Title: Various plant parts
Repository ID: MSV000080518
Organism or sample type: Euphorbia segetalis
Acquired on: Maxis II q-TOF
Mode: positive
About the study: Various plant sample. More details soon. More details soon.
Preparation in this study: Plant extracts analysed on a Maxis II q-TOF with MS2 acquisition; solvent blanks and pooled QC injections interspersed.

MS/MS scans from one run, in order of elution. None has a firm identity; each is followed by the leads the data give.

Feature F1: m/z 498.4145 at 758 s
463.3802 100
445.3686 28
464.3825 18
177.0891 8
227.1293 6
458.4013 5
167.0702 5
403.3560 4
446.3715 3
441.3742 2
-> Ion formula C29H56NO5+; adduct and structure open. A better scan would help confirm this.

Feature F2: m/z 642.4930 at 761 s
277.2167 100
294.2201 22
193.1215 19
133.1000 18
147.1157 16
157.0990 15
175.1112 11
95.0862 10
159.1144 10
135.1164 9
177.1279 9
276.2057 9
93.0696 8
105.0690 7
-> Fragments with one fitting formula: 147.1157 C11H15+, 135.1164 C10H15+, 105.0690 C8H9+, 93.0696 C7H9+. Formula: undetermined. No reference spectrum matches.

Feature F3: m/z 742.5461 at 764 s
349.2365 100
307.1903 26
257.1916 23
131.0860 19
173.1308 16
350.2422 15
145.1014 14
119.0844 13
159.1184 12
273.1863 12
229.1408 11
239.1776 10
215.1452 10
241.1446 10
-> Fragments with one fitting formula: 145.1014 C11H13+, 131.0860 C10H11+. Formula: undetermined. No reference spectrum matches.

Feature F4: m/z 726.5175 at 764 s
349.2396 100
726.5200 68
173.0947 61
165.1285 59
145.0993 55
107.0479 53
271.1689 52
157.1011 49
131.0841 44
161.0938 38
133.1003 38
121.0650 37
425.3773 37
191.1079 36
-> Fragments with one fitting formula: 157.1011 C12H13+, 121.0650 C8H9O+. Formula: undetermined. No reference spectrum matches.

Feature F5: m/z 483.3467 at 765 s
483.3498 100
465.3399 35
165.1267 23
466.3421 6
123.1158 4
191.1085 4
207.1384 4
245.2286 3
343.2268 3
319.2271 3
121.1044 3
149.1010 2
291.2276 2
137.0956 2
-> Fragments with one fitting formula: 123.1158 C9H15+. Formula: undetermined. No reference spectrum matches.

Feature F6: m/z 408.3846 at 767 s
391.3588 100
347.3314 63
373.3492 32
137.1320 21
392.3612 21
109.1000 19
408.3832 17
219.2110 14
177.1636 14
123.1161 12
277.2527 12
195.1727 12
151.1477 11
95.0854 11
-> C26H50NO2+; most likely C26H46O2 as [M+NH4]+. No structure assigned. (p = 0.85).
Annotated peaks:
  m/z 95.0854 C7H11+
  m/z 109.1000 C8H13+
  m/z 123.1161 C9H15+
  m/z 137.1320 C10H17+
  m/z 151.1477 C11H19+
  m/z 177.1636 C13H21+
  m/z 219.2110 C16H27+ (C10H23NO2 lost)
  m/z 277.2527 C19H33O+ (C7H17NO lost)
  m/z 347.3314 C24H43O+ (C2H7NO lost)
  m/z 408.3832 C26H50NO2+ precursor

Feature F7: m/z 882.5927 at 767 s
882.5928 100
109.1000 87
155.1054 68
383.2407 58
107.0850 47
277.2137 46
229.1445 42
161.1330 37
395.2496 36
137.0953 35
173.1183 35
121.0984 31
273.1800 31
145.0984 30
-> Fragments with one fitting formula: 107.0850 C8H11+. Formula: undetermined. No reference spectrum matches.

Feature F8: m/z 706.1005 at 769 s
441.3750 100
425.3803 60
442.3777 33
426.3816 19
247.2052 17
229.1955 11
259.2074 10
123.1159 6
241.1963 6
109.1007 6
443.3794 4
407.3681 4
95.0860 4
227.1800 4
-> Fragments with one fitting formula: 123.1159 C9H15+, 109.1007 C8H13+. Formula: undetermined. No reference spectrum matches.

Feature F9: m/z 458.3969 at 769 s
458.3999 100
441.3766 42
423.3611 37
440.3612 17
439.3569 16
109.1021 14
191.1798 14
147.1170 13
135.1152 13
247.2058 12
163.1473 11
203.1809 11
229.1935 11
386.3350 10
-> Tentative composition C30H52NO2+. A better scan would help confirm this.

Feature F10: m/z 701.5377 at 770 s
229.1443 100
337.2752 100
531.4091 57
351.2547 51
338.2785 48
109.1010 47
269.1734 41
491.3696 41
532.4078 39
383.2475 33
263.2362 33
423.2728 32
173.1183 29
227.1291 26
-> Fragments with one fitting formula: 109.1010 C8H13+. Formula: undetermined. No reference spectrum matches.

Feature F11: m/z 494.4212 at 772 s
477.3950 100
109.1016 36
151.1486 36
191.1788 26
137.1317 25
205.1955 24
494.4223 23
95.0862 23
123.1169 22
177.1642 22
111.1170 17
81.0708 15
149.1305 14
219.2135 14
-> C30H56NO4+; most likely C30H52O4 as [M+NH4]+. No structure assigned. (p = 0.87).
Annotated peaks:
  m/z 95.0862 C7H11+
  m/z 109.1016 C8H13+
  m/z 111.1170 C8H15+
  m/z 123.1169 C9H15+
  m/z 137.1317 C10H17+
  m/z 151.1486 C11H19+
  m/z 177.1642 C13H21+
  m/z 191.1788 C14H23+
  m/z 205.1955 C15H25+
  m/z 477.3950 C30H53O4+ (NH3 lost)
  m/z 494.4223 C30H56NO4+ precursor

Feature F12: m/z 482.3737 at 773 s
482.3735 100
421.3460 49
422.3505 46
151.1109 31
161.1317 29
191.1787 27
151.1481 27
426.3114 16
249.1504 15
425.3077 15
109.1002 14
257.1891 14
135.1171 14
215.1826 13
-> Mass differences fit C2H4O2 to 422.3505. Ranked ion formulas (unconfirmed): C30H48N3O2+ (score 0.76, explains 79%). Top candidate: [M+H]+ of C30H47N3O2. Assuming C30H48N3O2+: peaks explained: 426.3114 C26H40N3O2+, 422.3505 C28H44N3+, 257.1891 C18H25O+, 191.1787 C14H23+, 161.1317 C12H17+, 151.1481 C11H19+, 151.1109 C10H15O+, 135.1171 C10H15+, 109.1002 C8H13+. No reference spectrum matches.

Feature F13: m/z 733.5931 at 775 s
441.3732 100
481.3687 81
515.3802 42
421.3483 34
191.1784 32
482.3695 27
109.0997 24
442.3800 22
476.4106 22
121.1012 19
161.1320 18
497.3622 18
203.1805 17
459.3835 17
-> Fragments with one fitting formula: 161.1320 C12H17+. Formula: undetermined. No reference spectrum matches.

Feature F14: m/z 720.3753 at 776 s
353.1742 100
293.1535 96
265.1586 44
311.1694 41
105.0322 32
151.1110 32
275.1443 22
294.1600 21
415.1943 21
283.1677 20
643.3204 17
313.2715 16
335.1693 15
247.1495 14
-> Formula: undetermined. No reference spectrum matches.

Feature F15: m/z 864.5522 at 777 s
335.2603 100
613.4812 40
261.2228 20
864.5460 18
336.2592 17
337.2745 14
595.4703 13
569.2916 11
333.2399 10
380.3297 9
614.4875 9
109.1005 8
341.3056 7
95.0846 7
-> Fragments with one fitting formula: 109.1005 C8H13+, 95.0846 C7H11+. Formula: undetermined. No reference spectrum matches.
